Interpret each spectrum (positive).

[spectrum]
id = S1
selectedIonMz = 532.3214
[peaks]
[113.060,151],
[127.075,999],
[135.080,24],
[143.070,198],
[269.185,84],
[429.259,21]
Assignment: Ion C25H46N3O9+, likely [M+NH4]+ of C25H42N2O9; structure open. Another ion of the same compound would help confirm this. tR 4.8 min.

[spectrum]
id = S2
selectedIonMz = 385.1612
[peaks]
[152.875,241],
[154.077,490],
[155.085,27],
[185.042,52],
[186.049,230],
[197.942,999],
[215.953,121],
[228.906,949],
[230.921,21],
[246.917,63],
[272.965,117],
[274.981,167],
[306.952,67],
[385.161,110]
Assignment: Ion formula C20H26NaO6+; adduct and structure open. Another ion of the same compound would help confirm this. tR 4.9 min.

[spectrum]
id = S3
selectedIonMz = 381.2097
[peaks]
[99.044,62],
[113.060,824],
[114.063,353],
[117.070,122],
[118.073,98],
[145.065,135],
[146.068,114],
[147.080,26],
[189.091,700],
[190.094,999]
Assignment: Ion C20H30NO6+, likely [M+NH4]+ of C20H26O6; structure open. What was isolated is the M+1 isotope of that ion. tR 4.9 min.

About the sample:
Species: Homo sapiens
Instrument: Q Exactive
Study design: Extracts of about 1000 human tooth powders were profiled by LC-MS/MS. Most teeth were sorted by colour scale, and some were stained with coffee, tea, wine or tobacco extract and compared with stain controls.
Sample: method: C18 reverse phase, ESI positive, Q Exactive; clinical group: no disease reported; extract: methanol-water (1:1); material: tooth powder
Project: phase2 1000 teeth
